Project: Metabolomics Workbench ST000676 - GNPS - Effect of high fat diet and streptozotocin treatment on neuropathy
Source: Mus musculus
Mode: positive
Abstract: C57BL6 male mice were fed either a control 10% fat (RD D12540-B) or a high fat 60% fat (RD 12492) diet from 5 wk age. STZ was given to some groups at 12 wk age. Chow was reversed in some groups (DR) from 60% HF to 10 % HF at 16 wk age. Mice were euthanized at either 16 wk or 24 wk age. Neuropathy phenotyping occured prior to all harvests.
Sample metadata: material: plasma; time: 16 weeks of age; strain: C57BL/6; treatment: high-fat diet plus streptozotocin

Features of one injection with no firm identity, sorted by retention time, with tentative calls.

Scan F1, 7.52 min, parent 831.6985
184.073 171 C5H15NO4P+
465.347 31 C23H50N2O5P+
771.609 11
773.655 162 C44H90N2O6P+ loss of C3H6O
813.679 10 C47H94N2O6P+ loss of H2O
831.695 999 C47H96N2O7P+ precursor
ID: A weak lead: SM 42:1;O3, C47H95N2O7P, [M+H]+. This scan alone may not settle the call. (p = 0.70)

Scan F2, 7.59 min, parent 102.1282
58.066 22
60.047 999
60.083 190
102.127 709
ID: Best ion formula, uncertain: C6H16N+. Much of the strong signal is not assigned to this ion.

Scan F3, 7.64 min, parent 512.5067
133.092 6
256.261 130 C16H34NO+
283.262 132 C18H35O2+
294.193 6
311.301 15
327.188 12
477.244 37
495.460 15
495.491 15
512.501 999 C32H66NO3+ precursor
ID: Ion formula C32H66NO3+; adduct and structure open. This scan alone may not settle the call. (p = 0.95)

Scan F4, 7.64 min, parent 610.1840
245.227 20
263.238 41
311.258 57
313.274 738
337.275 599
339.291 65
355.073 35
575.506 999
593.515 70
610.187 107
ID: Likely siloxane background ion. This scan alone may not settle the call. (p = 0.93)

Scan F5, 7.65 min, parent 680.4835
439.206 62 C26H32O4P+
495.268 188 C30H40O4P+
551.331 273 C34H48O4P+
607.393 436 C38H56O4P+ loss of C4H11N
663.455 999 C42H64O4P+ loss of NH3
680.483 145 C42H67NO4P+ precursor
ID: Tentatively Tris(2,4-di-tert-butylphenyl)phosphate, CC(C)(C)c1ccc(OP(=O)(Oc2ccc(C(C)(C)C)cc2C(C)(C)C)Oc2ccc(C(C)(C)C)cc2C(C)(C)C)c(C(C)(C)C)c1 (C42H63O4P, [M+NH4]+). Likely class: Organic phosphoric acids and derivatives. (p = 0.61).
Chance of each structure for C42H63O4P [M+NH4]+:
- 0.61 Tris(2,4-di-tert-butylphenyl)phosphate, CC(C)(C)c1ccc(OP(=O)(Oc2ccc(C(C)(C)C)cc2C(C)(C)C)Oc2ccc(C(C)(C)C)cc2C(C)(C)C)c(C(C)(C)C)c1
- 0.04 tris(3,5-ditert-butylphenyl) phosphate, CC(C)(C)c1cc(OP(=O)(Oc2cc(C(C)(C)C)cc(C(C)(C)C)c2)Oc2cc(C(C)(C)C)cc(C(C)(C)C)c2)cc(C(C)(C)C)c1
- 0.35 something else

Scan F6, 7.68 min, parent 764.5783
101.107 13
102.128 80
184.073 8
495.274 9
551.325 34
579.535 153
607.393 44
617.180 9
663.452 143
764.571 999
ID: Fragments with one fitting formula: 102.128 C6H16N+, 101.107 C5H13N2+. No formula scored well. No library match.

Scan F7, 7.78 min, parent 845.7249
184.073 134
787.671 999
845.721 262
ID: Probably HexCer 42:1;O3, C48H93NO9, as [M+NH4]+. This scan alone may not settle the call. (p = 0.81)

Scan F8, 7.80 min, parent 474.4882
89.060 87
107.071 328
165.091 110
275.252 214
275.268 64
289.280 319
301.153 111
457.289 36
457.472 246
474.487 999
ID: Ion C29H64NO3+, likely [M+NH4]+ of C29H60O3; structure open.

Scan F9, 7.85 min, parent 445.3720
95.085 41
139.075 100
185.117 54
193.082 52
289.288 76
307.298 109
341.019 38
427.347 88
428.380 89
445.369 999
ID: Best ion formula, uncertain: C29H49O3+. This scan alone may not settle the call.

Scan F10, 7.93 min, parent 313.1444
65.039 71 C5H5+
91.054 689 C7H7+
149.022 999 C8H5O3+
205.088 351
212.140 32
239.072 95 C15H11O3+ loss of C4H10O
269.037 52
296.182 71
296.218 54
313.142 484 C19H21O4+ precursor
ID: [M+H]+ of C19H20O4; probably Benzyl butyl phthalate, CCCCOC(=O)c1ccccc1C(=O)OCc1ccccc1 or a near isomer. Likely class: Benzene and substituted derivatives. This scan alone may not settle the call. (p = 0.80).
Chance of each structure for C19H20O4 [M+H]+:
- 0.80 Benzyl butyl phthalate, CCCCOC(=O)c1ccccc1C(=O)OCc1ccccc1
- 0.20 something else

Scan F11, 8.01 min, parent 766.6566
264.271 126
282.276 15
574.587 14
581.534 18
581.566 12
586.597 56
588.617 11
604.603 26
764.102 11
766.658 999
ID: Ion formula C46H88NO7+; adduct and structure open. This scan alone may not settle the call.

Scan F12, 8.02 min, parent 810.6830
184.073 181
264.268 190 C18H34N+
612.610 125 C42H78NO+
630.617 537 C42H80NO2+
648.632 72 C42H82NO3+
669.614 49 C45H81O3+
751.581 52
792.674 999 C48H90NO7+ loss of H2O
806.654 27
ID: A weak lead: HexCer 42:2;O2, C48H91NO8, [M+H]+. (p = 0.55)

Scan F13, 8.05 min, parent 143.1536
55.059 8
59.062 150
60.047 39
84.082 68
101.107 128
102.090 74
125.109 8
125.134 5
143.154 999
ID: Losses from the precursor: C3H6 to 101.107. Fragments with one fitting formula: 101.107 C5H13N2+. No formula scored well. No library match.

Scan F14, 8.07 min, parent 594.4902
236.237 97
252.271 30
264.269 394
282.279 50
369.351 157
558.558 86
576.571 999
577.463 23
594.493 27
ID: Best ion formula, uncertain: C39H64NO3+. Another ion of the same compound would help confirm this. Much of the strong signal is not assigned to this ion.

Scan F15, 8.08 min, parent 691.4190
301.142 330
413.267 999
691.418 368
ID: Best ion formula, uncertain: C40H60NaO8+. This scan alone may not settle the call. (p = 0.90)

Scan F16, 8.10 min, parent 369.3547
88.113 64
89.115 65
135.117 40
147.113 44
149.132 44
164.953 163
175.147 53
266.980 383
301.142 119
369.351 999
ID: Best ion formula, uncertain: C27H45+. This scan alone may not settle the call.

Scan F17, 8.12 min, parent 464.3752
59.065 15
73.047 19
74.096 609 C4H12N+
341.009 18
391.274 39
429.098 31
429.354 21
447.104 42
447.313 21
464.370 999 C28H50NO4+ precursor
ID: Best ion formula, uncertain: C28H50NO4+. Likely class: Steroids and steroid derivatives. (p = 0.76)

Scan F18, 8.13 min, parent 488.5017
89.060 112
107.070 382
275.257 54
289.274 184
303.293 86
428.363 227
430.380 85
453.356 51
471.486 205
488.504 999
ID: Fragments with one fitting formula: 107.070 C4H11O3+, 89.060 C4H9O2+. Commonly read as 89.060 (polyethylene glycol unit), though other structures fit. No formula scored well. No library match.

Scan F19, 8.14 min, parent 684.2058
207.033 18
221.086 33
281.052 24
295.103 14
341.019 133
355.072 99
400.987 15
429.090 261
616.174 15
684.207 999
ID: Likely siloxane background ion. (p = 0.95)

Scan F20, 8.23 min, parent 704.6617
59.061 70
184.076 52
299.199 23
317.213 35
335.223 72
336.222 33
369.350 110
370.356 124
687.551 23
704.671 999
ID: Fragments with one fitting formula: 59.061 C2H7N2+. No formula scored well. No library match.

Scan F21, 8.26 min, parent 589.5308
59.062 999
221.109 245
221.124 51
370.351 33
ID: Ion formula C37H69N2O3+; adduct and structure open. Another ion of the same compound would help confirm this.

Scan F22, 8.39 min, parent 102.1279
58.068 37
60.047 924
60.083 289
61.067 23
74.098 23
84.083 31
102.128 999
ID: Best ion formula, uncertain: C6H16N+.

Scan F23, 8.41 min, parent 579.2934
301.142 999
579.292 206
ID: Best ion formula, uncertain: C32H44NaO8+. This scan alone may not settle the call. (p = 0.85)

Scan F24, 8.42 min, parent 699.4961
120.966 6
369.353 10 C27H45+
370.354 11
579.536 116 C35H72NaO4+
595.168 13
601.520 157 C37H70NaO4+ loss of H3PO4
638.169 9
639.164 97
657.184 6
699.494 999 C37H73NaO8P+ precursor
ID: Ion C37H73NaO8P+, likely [M+Na]+ of C37H73O8P; structure open. Likely class: Glycerophospholipids. (p = 0.80)

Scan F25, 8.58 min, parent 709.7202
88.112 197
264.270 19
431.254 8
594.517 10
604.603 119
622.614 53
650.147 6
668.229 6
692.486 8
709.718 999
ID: Fragments with one fitting formula: 88.112 C5H14N+. Ranked ion formulas (unconfirmed): C45H93N2O3+, score 0.22. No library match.

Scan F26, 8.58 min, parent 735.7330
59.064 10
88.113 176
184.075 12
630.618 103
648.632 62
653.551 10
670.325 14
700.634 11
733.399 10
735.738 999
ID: Fragments with one fitting formula: 88.113 C5H14N+. Ranked ion formulas (unconfirmed): C47H95N2O3+, score 0.21. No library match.

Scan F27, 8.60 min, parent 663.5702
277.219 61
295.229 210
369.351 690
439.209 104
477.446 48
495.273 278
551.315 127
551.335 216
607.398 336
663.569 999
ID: Ion formula C45H75O3+; adduct and structure open. This scan alone may not settle the call.

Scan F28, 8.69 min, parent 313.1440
65.040 34
88.113 45
91.055 639 C7H7+
149.023 999 C8H5O3+
205.086 332 C12H13O3+
239.065 50
269.033 59
295.222 34
296.152 43
313.145 506 C19H21O4+ precursor
ID: [M+H]+ of C19H20O4; probably Benzyl butyl phthalate, CCCCOC(=O)c1ccccc1C(=O)OCc1ccccc1 or a near isomer. Likely class: Benzene and substituted derivatives. This scan alone may not settle the call. (p = 0.80).
Chance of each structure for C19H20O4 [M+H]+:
- 0.80 Benzyl butyl phthalate, CCCCOC(=O)c1ccccc1C(=O)OCc1ccccc1
- 0.20 something else

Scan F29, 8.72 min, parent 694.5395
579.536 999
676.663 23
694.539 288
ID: Best ion formula, uncertain: C37H77NO8P+. Another ion of the same compound would help confirm this.

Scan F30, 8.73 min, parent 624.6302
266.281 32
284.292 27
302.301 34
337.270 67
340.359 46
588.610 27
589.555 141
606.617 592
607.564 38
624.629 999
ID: Losses from the precursor: H2O to 606.617. Ranked ion formulas (unconfirmed): C40H82NO3+, score 0.95. Top candidate: [M+H]+ of C40H81NO3. Assuming C40H82NO3+: peaks explained: 606.617 C40H80NO2+, 588.610 C40H78NO+, 340.359 C22H46NO+, 284.292 C18H38NO+. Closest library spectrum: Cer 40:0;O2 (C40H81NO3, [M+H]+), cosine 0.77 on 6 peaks; too weak to name it.

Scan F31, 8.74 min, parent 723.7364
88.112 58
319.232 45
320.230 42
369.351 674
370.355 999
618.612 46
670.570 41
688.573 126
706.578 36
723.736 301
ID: Ranked ion formulas (unconfirmed): C46H95N2O3+, score 0.60. Top candidate: [M+H]+ of C46H94N2O3. Assuming C46H95N2O3+: fragment formulas: 369.351 C27H45+, 88.112 C5H14N+. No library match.

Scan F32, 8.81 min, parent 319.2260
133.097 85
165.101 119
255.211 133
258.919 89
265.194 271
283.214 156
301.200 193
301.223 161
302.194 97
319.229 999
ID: Best ion formula, uncertain: C20H31O3+. This scan alone may not settle the call.

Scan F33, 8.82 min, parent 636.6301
250.254 117 C17H32N+
252.269 24
264.268 232 C18H34N+
282.281 33
600.610 75 C41H78NO+ loss of 2 H2O
618.619 999 C41H80NO2+ loss of H2O
636.634 284 C41H82NO3+ precursor
ID: A weak lead: Cer 41:1;O2, C41H81NO3, [M+H]+. (p = 0.55)

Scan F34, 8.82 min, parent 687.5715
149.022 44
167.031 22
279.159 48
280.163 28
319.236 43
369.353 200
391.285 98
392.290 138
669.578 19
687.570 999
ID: Best ion formula, uncertain: C42H80KO4+. Another ion of the same compound would help confirm this.
